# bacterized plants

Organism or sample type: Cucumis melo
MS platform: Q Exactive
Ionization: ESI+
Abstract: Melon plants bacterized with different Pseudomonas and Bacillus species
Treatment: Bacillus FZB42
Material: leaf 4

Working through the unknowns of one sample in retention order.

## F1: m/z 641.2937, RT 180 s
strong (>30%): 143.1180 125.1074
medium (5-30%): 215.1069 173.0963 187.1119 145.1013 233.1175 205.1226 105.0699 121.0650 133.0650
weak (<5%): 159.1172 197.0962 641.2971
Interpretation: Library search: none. Candidate ion formulas, none certain: C30H45N2O13+ 0.14. Low-mass fragments fit 145.1013 C11H13+, 143.1180 C7H15N2O+, 125.1074 C7H13N2+, 121.0650 C8H9O+, 105.0699 C8H9+.

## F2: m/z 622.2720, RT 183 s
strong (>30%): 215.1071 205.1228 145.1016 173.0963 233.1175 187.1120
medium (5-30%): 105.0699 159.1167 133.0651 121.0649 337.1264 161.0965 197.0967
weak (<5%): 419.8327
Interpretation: Ion formula probably C27H44NO15+. Confidence 0.51.
Peak assignments: 233.1175: C14H17O3+; 215.1071: C14H15O2+; 205.1228: C13H17O2+; 197.0967: C14H13O+; 187.1120: C13H15O+; 173.0963: C12H13O+; 161.0965: C11H13O+; 159.1167: C12H15+; 145.1016: C11H13+; 133.0651: C9H9O+; 121.0649: C8H9O+; 105.0699: C8H9+

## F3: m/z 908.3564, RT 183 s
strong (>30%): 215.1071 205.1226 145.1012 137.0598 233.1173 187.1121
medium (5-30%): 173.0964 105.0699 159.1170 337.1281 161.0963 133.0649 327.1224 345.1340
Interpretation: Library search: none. No formula scored well. Low-mass fragments fit 159.1170 C12H15+, 145.1012 C11H13+, 105.0699 C8H9+.

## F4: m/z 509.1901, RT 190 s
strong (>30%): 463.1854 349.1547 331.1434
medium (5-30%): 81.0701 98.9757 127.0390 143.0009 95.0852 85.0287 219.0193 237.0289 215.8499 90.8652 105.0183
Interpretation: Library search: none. No formula scored well. Neutral losses: CH2O2 to 463.1854. Low-mass fragments fit 105.0183 C3H5O4+, 95.0852 C7H11+, 85.0287 C4H5O2+, 81.0701 C6H9+.

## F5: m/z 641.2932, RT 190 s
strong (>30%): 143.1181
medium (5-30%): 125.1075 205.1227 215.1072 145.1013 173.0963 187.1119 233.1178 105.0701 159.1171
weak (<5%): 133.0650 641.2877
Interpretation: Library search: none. Candidate ion formulas, none certain: C30H45N2O13+ 0.24. Low-mass fragments fit 159.1171 C12H15+, 145.1013 C11H13+, 143.1181 C7H15N2O+, 125.1075 C7H13N2+, 105.0701 C8H9+.

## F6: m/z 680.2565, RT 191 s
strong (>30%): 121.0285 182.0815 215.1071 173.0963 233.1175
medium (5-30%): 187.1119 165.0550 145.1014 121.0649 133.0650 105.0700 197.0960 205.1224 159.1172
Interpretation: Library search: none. Candidate ion formulas, none certain: C32H42NO15+ 0.74. Top candidate: [M+NH4]+ of C32H38O15. If C32H42NO15+: assigned ions: 233.1175 C14H17O3+, 215.1071 C14H15O2+, 205.1224 C13H17O2+, 197.0960 C14H13O+, 187.1119 C13H15O+, 182.0815 C9H12NO3+, 173.0963 C12H13O+, 165.0550 C9H9O3+, 159.1172 C12H15+, 145.1014 C11H13+, 133.0650 C9H9O+, 121.0649 C8H9O+, 121.0285 C7H5O2+, 105.0700 C8H9+.

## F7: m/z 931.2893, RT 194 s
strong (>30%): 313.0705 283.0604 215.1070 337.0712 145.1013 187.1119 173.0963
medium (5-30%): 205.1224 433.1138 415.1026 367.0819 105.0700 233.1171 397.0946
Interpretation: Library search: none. No formula scored well. Low-mass fragments fit 145.1013 C11H13+, 105.0700 C8H9+.

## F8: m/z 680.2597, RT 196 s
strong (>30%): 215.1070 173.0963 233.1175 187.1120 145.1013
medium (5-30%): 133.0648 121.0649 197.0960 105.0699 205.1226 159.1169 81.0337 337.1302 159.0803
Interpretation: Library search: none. Candidate ion formulas, none certain: C25H46NO20+ 0.80. If C25H46NO20+: fragment formulas: 337.1302 C17H21O7+, 233.1175 C14H17O3+, 215.1070 C14H15O2+, 205.1226 C13H17O2+, 197.0960 C14H13O+, 187.1120 C13H15O+, 173.0963 C12H13O+, 159.1169 C12H15+, 159.0803 C11H11O+, 145.1013 C11H13+, 133.0648 C9H9O+, 121.0649 C8H9O+, 105.0699 C8H9+, 81.0337 C5H5O+.

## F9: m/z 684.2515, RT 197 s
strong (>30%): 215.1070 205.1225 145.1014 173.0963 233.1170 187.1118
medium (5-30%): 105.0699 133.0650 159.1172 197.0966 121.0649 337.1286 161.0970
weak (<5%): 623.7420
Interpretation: Ion formula probably C31H42NO16+. Confidence 0.66.
Peak assignments: 337.1286: C17H21O7+; 233.1170: C14H17O3+; 215.1070: C14H15O2+; 205.1225: C13H17O2+; 197.0966: C14H13O+; 187.1118: C13H15O+; 173.0963: C12H13O+; 161.0970: C11H13O+; 159.1172: C12H15+; 145.1014: C11H13+; 133.0650: C9H9O+; 121.0649: C8H9O+; 105.0699: C8H9+

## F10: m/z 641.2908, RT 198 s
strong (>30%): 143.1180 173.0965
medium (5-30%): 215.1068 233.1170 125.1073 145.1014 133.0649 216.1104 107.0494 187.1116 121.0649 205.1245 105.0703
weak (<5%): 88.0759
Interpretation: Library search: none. Candidate ion formulas, none certain: C30H45N2O13+ 0.17. Low-mass fragments fit 145.1014 C11H13+, 143.1180 C7H15N2O+, 125.1073 C7H13N2+, 121.0649 C8H9O+, 107.0494 C7H7O+, 105.0703 C8H9+.

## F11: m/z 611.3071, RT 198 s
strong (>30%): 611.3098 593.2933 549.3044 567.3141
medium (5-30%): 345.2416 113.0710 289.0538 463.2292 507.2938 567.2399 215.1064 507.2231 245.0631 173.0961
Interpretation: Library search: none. No formula scored well. Low-mass fragments fit 113.0710 C5H9N2O+.

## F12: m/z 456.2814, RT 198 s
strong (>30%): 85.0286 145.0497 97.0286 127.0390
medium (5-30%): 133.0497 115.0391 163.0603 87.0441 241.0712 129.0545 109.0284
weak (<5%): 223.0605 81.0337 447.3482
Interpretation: [M+NH4]+ of C20H38O10; a weak lead is CCCCCCCCOC1OC(COC2OC(C)C(O)C(O)C2O)C(O)C(O)C1O or something close to it. Likely class: Fatty Acyls. Confidence 0.52.
Peak assignments: 241.0712: C11H13O6+; 163.0603: C6H11O5+; 145.0497: C6H9O4+; 133.0497: C5H9O4+; 129.0545: C6H9O3+; 127.0390: C6H7O3+; 115.0391: C5H7O3+; 109.0284: C6H5O2+; 97.0286: C5H5O2+; 87.0441: C4H7O2+; 85.0286: C4H5O2+

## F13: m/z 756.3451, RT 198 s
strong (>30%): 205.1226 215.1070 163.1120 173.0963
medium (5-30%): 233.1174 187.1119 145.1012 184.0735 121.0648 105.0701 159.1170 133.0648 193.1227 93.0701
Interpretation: Ion formula probably C36H54NO16+. Confidence 0.57.
Peak assignments: 233.1174: C14H17O3+; 215.1070: C14H15O2+; 205.1226: C13H17O2+; 193.1227: C12H17O2+; 187.1119: C13H15O+; 184.0735: C9H12O4+•; 173.0963: C12H13O+; 163.1120: C11H15O+; 159.1170: C12H15+; 145.1012: C11H13+; 133.0648: C9H9O+; 121.0648: C8H9O+; 105.0701: C8H9+; 93.0701: C7H9+

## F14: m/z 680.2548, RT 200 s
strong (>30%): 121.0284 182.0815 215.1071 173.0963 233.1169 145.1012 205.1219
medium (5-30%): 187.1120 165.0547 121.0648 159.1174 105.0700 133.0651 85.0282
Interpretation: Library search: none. Candidate ion formulas, none certain: C32H42NO15+ 0.75. Top candidate: [M+NH4]+ of C32H38O15. If C32H42NO15+: assigned ions: 233.1169 C14H17O3+, 215.1071 C14H15O2+, 205.1219 C13H17O2+, 187.1120 C13H15O+, 182.0815 C9H12NO3+, 173.0963 C12H13O+, 165.0547 C9H9O3+, 159.1174 C12H15+, 145.1012 C11H13+, 133.0651 C9H9O+, 121.0648 C8H9O+, 121.0284 C7H5O2+, 105.0700 C8H9+, 85.0282 C4H5O2+.

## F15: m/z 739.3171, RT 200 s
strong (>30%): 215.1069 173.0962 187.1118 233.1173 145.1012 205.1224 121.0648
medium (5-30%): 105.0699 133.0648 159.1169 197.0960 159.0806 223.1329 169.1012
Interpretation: Ion formula probably C36H51O16+. This ion alone may not settle the call. Confidence 0.88.
Peak assignments: 233.1173: C14H17O3+; 223.1329: C13H19O3+; 215.1069: C14H15O2+; 205.1224: C13H17O2+; 197.0960: C14H13O+; 187.1118: C13H15O+; 173.0962: C12H13O+; 169.1012: C13H13+; 159.1169: C12H15+; 159.0806: C11H11O+; 145.1012: C11H13+; 133.0648: C9H9O+; 121.0648: C8H9O+; 105.0699: C8H9+

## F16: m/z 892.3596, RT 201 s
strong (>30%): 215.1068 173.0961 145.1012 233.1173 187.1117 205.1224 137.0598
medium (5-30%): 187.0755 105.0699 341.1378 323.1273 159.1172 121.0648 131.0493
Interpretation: Ion formula probably C43H58NO19+. A better scan would help confirm this. Confidence 0.79.
Peak assignments: 341.1378: C20H21O5+; 323.1273: C20H19O4+; 233.1173: C14H17O3+; 215.1068: C14H15O2+; 205.1224: C13H17O2+; 187.1117: C13H15O+; 187.0755: C12H11O2+; 173.0961: C12H13O+; 159.1172: C12H15+; 145.1012: C11H13+; 137.0598: C8H9O2+; 131.0493: C9H7O+; 121.0648: C8H9O+; 105.0699: C8H9+

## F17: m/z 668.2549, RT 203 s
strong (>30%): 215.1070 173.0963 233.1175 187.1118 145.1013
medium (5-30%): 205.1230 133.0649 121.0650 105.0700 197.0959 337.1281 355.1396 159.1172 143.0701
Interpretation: Likely formula C31H38O15 ([M+NH4]+, ion C31H42NO15+). Confidence 0.72.
Peak assignments: 355.1396: C17H23O8+; 337.1281: C17H21O7+; 233.1175: C14H17O3+; 215.1070: C14H15O2+; 205.1230: C13H17O2+; 197.0959: C14H13O+; 187.1118: C13H15O+; 173.0963: C12H13O+; 159.1172: C12H15+; 145.1013: C11H13+; 143.0701: C7H11O3+; 133.0649: C9H9O+; 121.0650: C8H9O+; 105.0700: C8H9+

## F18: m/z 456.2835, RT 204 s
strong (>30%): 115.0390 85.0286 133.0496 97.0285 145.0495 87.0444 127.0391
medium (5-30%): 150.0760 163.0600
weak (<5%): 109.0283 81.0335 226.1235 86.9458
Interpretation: [M+NH4]+ of C20H38O10; a weak lead is CCCCCCCCOC1OC(COC2OC(C)C(O)C(O)C2O)C(O)C(O)C1O or something close to it. Likely class: Fatty Acyls. Confidence 0.52.
Peak assignments: 163.0600: C6H11O5+; 150.0760: C5H12NO4+; 145.0495: C6H9O4+; 133.0496: C5H9O4+; 127.0391: C6H7O3+; 115.0390: C5H7O3+; 109.0283: C6H5O2+; 97.0285: C5H5O2+; 87.0444: C4H7O2+; 85.0286: C4H5O2+

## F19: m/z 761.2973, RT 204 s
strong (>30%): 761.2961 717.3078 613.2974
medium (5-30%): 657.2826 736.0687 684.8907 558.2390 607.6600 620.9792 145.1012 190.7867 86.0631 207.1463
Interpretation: Ion formula probably C36H50NaO16+. A better scan would help confirm this. Confidence 0.69.
Peak assignments: 761.2961: C36H50NaO16+ precursor; 717.3078: C35H50NaO14+; 613.2974: C32H46NaO10+; 145.1012: C11H13+

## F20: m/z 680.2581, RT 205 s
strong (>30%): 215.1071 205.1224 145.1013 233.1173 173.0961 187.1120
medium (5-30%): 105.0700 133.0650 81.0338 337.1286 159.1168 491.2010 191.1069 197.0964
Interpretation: Ion formula probably C36H39N3NaO9+. This ion alone may not settle the call. Confidence 0.51.
Peak assignments: 337.1286: C17H21O7+; 233.1173: C14H17O3+; 215.1071: C14H15O2+; 205.1224: C13H17O2+; 197.0964: C14H13O+; 191.1069: C12H15O2+; 187.1120: C13H15O+; 173.0961: C12H13O+; 159.1168: C12H15+; 145.1013: C11H13+; 133.0650: C9H9O+; 105.0700: C8H9+; 81.0338: C5H5O+

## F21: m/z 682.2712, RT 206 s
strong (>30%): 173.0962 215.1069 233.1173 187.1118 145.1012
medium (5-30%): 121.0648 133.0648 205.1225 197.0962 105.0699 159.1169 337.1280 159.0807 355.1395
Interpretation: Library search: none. Candidate ion formulas, none certain: C32H44NO15+ 0.77. Top candidate: [M+NH4]+ of C32H40O15. If C32H44NO15+: main product ions: 355.1395 C17H23O8+, 337.1280 C17H21O7+, 233.1173 C14H17O3+, 215.1069 C14H15O2+, 205.1225 C13H17O2+, 197.0962 C14H13O+, 187.1118 C13H15O+, 173.0962 C12H13O+, 159.1169 C12H15+, 159.0807 C11H11O+, 145.1012 C11H13+, 133.0648 C9H9O+, 121.0648 C8H9O+, 105.0699 C8H9+.

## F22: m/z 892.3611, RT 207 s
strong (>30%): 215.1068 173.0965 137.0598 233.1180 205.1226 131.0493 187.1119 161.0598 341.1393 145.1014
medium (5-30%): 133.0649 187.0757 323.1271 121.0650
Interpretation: Ion formula probably C43H58NO19+. Confidence 0.81.
Peak assignments: 341.1393: C20H21O5+; 323.1271: C20H19O4+; 233.1180: C14H17O3+; 215.1068: C14H15O2+; 205.1226: C13H17O2+; 187.1119: C13H15O+; 187.0757: C12H11O2+; 173.0965: C12H13O+; 161.0598: C10H9O2+; 145.1014: C11H13+; 137.0598: C8H9O2+; 133.0649: C9H9O+; 131.0493: C9H7O+; 121.0650: C8H9O+

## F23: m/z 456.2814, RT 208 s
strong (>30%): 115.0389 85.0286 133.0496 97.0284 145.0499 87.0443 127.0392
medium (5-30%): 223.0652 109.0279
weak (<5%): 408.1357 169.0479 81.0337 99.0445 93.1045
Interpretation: [M+NH4]+ of C20H38O10; a weak lead is CCCCCCCCOC1OC(COC2OC(C)C(O)C(O)C2O)C(O)C(O)C1O or something close to it. Likely class: Fatty Acyls. Confidence 0.52.
Peak assignments: 145.0499: C6H9O4+; 133.0496: C5H9O4+; 127.0392: C6H7O3+; 115.0389: C5H7O3+; 109.0279: C6H5O2+; 99.0445: C5H7O2+; 97.0284: C5H5O2+; 87.0443: C4H7O2+; 85.0286: C4H5O2+; 81.0337: C5H5O+

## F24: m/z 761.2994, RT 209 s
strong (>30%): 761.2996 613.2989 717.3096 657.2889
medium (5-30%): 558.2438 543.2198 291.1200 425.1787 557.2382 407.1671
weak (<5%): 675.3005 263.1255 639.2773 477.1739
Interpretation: Likely formula C36H50O16 ([M+Na]+, ion C36H50NaO16+). Confidence 0.88.
Peak assignments: 761.2996: C36H50NaO16+ precursor; 717.3096: C35H50NaO14+; 543.2198: C27H36NaO10+; 407.1671: C19H28NaO8+; 291.1200: C14H20NaO5+; 263.1255: C13H20NaO4+

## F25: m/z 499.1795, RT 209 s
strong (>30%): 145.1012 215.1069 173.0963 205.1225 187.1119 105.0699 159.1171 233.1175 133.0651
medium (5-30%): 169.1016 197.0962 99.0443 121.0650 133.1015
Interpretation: Ion formula probably C23H31O12+. Confidence 0.81.
Peak assignments: 233.1175: C14H17O3+; 215.1069: C14H15O2+; 205.1225: C13H17O2+; 197.0962: C14H13O+; 187.1119: C13H15O+; 173.0963: C12H13O+; 169.1016: C13H13+; 159.1171: C12H15+; 145.1012: C11H13+; 133.1015: C10H13+; 133.0651: C9H9O+; 121.0650: C8H9O+; 105.0699: C8H9+; 99.0443: C5H7O2+

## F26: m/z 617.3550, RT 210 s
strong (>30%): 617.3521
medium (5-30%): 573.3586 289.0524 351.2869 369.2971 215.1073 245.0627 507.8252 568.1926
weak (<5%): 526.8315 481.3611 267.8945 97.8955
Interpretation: Likely formula C29H54O12 ([M+Na]+, ion C29H54NaO12+). Confidence 0.84.
Peak assignments: 617.3521: C29H54NaO12+ precursor; 573.3586: C28H54NaO10+; 369.2971: C20H42NaO4+; 351.2869: C20H40NaO3+; 289.0524: C9H14NaO9+; 245.0627: C8H14NaO7+; 215.1073: C14H15O2+

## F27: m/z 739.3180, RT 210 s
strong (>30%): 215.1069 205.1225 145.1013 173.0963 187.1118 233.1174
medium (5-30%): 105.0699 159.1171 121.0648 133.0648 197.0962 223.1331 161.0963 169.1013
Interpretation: Ion formula probably C36H51O16+. This ion alone may not settle the call. Confidence 0.88.
Peak assignments: 233.1174: C14H17O3+; 223.1331: C13H19O3+; 215.1069: C14H15O2+; 205.1225: C13H17O2+; 197.0962: C14H13O+; 187.1118: C13H15O+; 173.0963: C12H13O+; 169.1013: C13H13+; 161.0963: C11H13O+; 159.1171: C12H15+; 145.1013: C11H13+; 133.0648: C9H9O+; 121.0648: C8H9O+; 105.0699: C8H9+

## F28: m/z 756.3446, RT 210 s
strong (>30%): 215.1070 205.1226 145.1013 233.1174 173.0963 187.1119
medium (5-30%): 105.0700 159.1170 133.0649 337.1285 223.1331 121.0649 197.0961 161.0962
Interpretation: Ion formula probably C36H54NO16+. Confidence 0.57.
Peak assignments: 337.1285: C17H21O7+; 233.1174: C14H17O3+; 223.1331: C13H19O3+; 215.1070: C14H15O2+; 205.1226: C13H17O2+; 197.0961: C14H13O+; 187.1119: C13H15O+; 173.0963: C12H13O+; 161.0962: C11H13O+; 159.1170: C12H15+; 145.1013: C11H13+; 133.0649: C9H9O+; 121.0649: C8H9O+; 105.0700: C8H9+

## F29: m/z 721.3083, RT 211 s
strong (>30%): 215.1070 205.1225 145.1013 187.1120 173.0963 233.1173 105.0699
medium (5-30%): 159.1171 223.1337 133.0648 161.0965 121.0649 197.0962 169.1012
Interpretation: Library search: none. Candidate ion formulas, none certain: C36H49O15+ 0.66. Top candidate: [M+H]+ of C36H48O15. If C36H49O15+: peaks explained: 233.1173 C14H17O3+, 223.1337 C13H19O3+, 215.1070 C14H15O2+, 205.1225 C13H17O2+, 197.0962 C14H13O+, 187.1120 C13H15O+, 173.0963 C12H13O+, 169.1012 C13H13+, 161.0965 C11H13O+, 159.1171 C12H15+, 145.1013 C11H13+, 133.0648 C9H9O+, 121.0649 C8H9O+, 105.0699 C8H9+.
